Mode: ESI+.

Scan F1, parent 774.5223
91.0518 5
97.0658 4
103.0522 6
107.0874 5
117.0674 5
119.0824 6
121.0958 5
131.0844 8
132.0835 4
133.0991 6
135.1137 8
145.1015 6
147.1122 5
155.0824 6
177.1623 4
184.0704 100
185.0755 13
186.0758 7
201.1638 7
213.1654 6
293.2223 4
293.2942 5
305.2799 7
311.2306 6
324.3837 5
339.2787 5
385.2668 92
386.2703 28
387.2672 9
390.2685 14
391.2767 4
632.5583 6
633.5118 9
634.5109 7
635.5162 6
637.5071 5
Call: Small ions: 145.1015 C11H13+, 121.0958 C4H13N2O2+. It comes off at 12.3 min.

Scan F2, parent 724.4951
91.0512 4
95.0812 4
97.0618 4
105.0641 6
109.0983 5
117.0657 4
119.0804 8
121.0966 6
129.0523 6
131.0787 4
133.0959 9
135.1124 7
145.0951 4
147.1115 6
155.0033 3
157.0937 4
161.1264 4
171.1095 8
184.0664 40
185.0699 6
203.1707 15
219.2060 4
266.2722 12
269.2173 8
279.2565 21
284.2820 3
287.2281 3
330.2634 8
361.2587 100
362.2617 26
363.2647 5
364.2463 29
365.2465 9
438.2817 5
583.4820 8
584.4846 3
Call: Small ions: 147.1115 C6H15N2O2+, 133.0959 C5H13N2O2+, 119.0804 C4H11N2O2+. It comes off at 12.4 min.

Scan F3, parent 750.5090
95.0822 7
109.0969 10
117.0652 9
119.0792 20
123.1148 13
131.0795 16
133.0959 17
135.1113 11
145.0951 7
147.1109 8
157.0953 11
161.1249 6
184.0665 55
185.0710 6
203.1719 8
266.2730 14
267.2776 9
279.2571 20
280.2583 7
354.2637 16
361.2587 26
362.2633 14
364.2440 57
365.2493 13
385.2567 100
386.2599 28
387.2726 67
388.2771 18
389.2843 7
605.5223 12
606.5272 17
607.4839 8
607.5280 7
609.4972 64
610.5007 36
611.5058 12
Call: Small ions: 135.1113 C5H15N2O2+, 133.0959 C5H13N2O2+. It comes off at 12.4 min.

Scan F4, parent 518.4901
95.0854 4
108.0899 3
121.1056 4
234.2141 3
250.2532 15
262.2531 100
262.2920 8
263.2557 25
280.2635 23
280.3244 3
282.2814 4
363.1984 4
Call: C34H64NO2+; most likely C34H65NO3 as [M+H-H2O]+. No structure assigned. A better scan would help confirm this. Confidence 0.92. It comes off at 12.4 min.
Annotated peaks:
  m/z 250.2532 C17H32N+
  m/z 262.2531 C18H32N+
  m/z 280.2635 C18H34NO+

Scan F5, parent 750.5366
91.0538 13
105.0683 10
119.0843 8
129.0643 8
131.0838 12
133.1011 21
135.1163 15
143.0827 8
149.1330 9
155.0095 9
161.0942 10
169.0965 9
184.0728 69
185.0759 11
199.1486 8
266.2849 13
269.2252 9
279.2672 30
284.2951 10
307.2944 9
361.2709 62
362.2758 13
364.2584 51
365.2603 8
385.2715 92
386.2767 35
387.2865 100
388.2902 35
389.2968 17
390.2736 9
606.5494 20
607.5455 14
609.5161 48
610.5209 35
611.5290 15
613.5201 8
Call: Best ion formula, uncertain: C43H77NO7P+. A better scan would help confirm this. Confidence 0.84. It comes off at 12.4 min.
Annotated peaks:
  m/z 91.0538 C7H7+
  m/z 105.0683 C8H9+
  m/z 119.0843 C9H11+
  m/z 131.0838 C10H11+
  m/z 133.1011 C10H13+
  m/z 135.1163 C10H15+
  m/z 149.1330 C11H17+
  m/z 155.0095 C3H8O5P+
  m/z 161.0942 C11H13O+
  m/z 184.0728 C5H15NO4P+
  m/z 199.1486 C15H19+
  m/z 266.2849 C18H36N+
  m/z 269.2252 C20H29+
  m/z 279.2672 C19H35O+
  m/z 284.2951 C18H38NO+
  m/z 361.2709 C23H37O3+
  m/z 364.2584 C18H39NO4P+
  m/z 387.2865 C25H39O3+
  m/z 390.2736 C20H41NO4P+
  m/z 607.5455 C42H71O2+
  m/z 610.5209 C40H68NO3+
  m/z 613.5201 C40H69O4+

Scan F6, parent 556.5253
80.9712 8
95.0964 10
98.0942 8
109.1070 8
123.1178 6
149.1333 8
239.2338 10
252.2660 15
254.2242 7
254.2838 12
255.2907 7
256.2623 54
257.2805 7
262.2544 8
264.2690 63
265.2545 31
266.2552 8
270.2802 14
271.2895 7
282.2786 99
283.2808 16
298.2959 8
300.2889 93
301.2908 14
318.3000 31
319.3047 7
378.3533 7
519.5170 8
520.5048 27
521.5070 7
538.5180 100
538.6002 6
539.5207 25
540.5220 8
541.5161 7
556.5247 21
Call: A weak lead: Cer 34:0;O3, C34H69NO4, [M+H]+. A better scan would help confirm this. Confidence 0.55. It comes off at 12.4 min.
Annotated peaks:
  m/z 123.1178 C9H15+
  m/z 149.1333 C11H17+
  m/z 252.2660 C17H34N+
  m/z 254.2838 C17H36N+
  m/z 256.2623 C16H34NO+
  m/z 262.2544 C18H32N+
  m/z 264.2690 C18H34N+
  m/z 270.2802 C17H36NO+
  m/z 282.2786 C18H36NO+
  m/z 300.2889 C18H38NO2+
  m/z 318.3000 C18H40NO3+
  m/z 520.5048 C34H66NO2+
  m/z 538.5180 C34H68NO3+
  m/z 556.5247 C34H70NO4+ precursor

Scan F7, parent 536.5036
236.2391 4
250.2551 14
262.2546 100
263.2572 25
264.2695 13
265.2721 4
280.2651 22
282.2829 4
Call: Composition C34H66NO3+; not identified further. This ion alone may not settle the call. It comes off at 12.5 min.

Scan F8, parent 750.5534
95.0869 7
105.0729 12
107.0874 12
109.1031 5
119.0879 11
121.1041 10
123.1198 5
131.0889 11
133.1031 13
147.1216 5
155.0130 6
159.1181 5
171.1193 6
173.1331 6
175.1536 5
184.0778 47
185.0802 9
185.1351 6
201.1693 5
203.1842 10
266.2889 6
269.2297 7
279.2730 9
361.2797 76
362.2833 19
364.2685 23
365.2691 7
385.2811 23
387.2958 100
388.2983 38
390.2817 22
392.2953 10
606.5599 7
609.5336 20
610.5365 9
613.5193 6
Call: Precursor loses C2H8NO4P to 609.5336. Small ions: 173.1331 C13H17+. It comes off at 12.5 min.

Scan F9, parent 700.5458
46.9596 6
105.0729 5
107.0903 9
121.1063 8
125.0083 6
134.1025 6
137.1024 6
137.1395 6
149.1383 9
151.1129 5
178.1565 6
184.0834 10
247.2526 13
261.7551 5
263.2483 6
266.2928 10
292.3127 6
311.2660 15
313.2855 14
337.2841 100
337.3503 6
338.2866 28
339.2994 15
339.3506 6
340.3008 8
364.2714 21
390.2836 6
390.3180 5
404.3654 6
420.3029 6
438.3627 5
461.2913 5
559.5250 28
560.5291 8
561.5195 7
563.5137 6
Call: Precursor loses C2H8NO4P to 559.5250. Small ions: 149.1383 C5H17N4O+. It comes off at 12.6 min.

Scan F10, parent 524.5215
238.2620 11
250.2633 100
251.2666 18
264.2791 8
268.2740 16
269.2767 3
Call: Formula candidates: C37H66N+ 0.35. It comes off at 12.6 min.

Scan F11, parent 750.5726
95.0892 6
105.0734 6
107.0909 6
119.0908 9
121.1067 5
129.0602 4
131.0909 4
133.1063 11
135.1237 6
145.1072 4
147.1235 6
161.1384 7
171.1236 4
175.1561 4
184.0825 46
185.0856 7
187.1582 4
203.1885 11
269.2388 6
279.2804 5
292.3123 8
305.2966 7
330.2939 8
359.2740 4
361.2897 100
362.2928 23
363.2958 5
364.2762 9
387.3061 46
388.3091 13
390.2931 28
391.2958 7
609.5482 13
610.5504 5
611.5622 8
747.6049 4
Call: Small ions: 161.1384 C6H17N4O+, 147.1235 C5H15N4O+. It comes off at 12.6 min.

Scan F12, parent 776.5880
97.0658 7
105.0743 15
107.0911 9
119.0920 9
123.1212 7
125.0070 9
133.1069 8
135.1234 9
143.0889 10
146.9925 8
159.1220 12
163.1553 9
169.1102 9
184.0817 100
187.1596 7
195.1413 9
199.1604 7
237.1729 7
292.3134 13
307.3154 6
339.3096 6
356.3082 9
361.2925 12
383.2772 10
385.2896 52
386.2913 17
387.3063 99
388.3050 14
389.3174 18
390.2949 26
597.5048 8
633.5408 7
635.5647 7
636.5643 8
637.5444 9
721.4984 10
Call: Small ions: 163.1553 C6H19N4O+, 97.0658 C6H9O+. It comes off at 12.6 min.

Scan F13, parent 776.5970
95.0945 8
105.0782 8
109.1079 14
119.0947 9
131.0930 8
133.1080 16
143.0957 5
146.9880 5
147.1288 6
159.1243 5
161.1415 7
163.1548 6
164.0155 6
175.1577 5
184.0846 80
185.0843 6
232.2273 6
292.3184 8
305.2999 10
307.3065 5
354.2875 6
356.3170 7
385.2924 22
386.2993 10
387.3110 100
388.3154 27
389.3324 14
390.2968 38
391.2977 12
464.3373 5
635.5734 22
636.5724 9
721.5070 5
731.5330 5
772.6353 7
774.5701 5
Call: Precursor loses C2H8NO4P to 635.5734. Small ions: 163.1548 C6H19N4O+. It comes off at 12.7 min.

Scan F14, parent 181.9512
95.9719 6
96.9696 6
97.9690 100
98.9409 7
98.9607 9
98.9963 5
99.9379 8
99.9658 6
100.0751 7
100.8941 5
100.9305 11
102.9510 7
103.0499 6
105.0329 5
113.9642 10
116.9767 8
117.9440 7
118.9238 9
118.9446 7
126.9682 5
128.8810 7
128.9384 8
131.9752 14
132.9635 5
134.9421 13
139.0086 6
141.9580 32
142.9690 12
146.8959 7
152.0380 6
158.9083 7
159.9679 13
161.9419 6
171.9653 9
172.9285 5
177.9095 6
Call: Likely inorganic or metal-containing ion. A better scan would help confirm this. Confidence 0.78. It comes off at 16.7 min.

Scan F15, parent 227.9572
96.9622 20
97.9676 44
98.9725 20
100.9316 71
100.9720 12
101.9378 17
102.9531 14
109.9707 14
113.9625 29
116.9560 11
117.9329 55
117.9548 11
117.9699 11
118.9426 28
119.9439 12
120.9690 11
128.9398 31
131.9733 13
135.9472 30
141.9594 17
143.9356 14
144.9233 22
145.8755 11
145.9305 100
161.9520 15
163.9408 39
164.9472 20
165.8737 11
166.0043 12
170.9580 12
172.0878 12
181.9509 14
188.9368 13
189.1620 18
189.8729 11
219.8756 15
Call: Precursor loses CH2O2 to 181.9509, CH2O2 + H2O to 163.9408. It comes off at 16.9 min.

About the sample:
Organism: Homo sapiens
Acquired on: maXis
Material: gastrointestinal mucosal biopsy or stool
Method: organic extract, maXis
Title: Human dataset
